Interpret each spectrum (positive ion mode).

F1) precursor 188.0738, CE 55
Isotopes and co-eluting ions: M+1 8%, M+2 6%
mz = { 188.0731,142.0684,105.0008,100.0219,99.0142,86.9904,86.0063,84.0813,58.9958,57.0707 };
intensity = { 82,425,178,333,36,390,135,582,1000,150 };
Likely formula C8H13NO2S ([M+H]+, ion C8H14NO2S+). Likely class: Carboxylic acids and derivatives. Eluted at 3.5 min.
Candidates for C8H13NO2S [M+H]+, with the chance of each: 2-butan-2-yl-4,5-dihydro-1,3-thiazole-4-carboxylic acid, CCC(C)C1=NC(C(=O)O)CS1, p=34% | CCCCC1=NC(C(=O)O)CS1 (in silico), p=11% | not listed, p=55%
Assigned peaks: 188.0731 C8H14NO2S+ (precursor) | 142.0684 C7H12NS+ loss of CH2O2 | 105.0008 C3H5O2S+ loss of C5H9N | 100.0219 C4H6NS+ loss of C4H8O2 | 86.9904 C3H3OS+ loss of C5H11NO | 86.0063 C3H4NS+ loss of C5H10O2 | 84.0813 C5H10N+ loss of C3H4O2S | 58.9958 C2H3S+ loss of C6H11NO2 | 57.0707 C4H9+ loss of C4H5NO2S

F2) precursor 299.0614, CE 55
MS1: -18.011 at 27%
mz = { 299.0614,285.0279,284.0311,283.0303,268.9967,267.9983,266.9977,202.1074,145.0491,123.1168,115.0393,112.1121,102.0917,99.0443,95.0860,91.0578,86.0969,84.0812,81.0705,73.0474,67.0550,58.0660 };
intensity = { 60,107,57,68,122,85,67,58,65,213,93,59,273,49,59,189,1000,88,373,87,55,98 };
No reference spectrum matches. No confident formula. Low-mass fragments fit 95.0860 C7H11+, 86.0969 C5H12N+, 84.0812 C5H10N+. Eluted at 3.5 min.

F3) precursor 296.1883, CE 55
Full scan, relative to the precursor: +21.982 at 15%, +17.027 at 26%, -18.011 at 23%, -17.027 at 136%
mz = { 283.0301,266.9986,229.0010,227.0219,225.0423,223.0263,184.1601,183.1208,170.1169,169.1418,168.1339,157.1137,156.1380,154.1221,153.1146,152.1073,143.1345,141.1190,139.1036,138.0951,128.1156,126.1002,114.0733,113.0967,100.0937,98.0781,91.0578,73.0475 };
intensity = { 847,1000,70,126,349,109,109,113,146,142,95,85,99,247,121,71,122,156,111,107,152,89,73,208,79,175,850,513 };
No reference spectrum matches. No confident formula. Eluted at 3.6 min.

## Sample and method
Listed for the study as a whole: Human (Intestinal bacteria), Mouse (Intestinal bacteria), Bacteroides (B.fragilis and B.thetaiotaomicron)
Mass spectrometer: Thermo Q-Exactive HF
Treatment: 13C-labelled inulin tracer
Material: culture medium supernatant
Time: 24 h
Method: Fmoc-derivatization-LC-HRMS
Dataset: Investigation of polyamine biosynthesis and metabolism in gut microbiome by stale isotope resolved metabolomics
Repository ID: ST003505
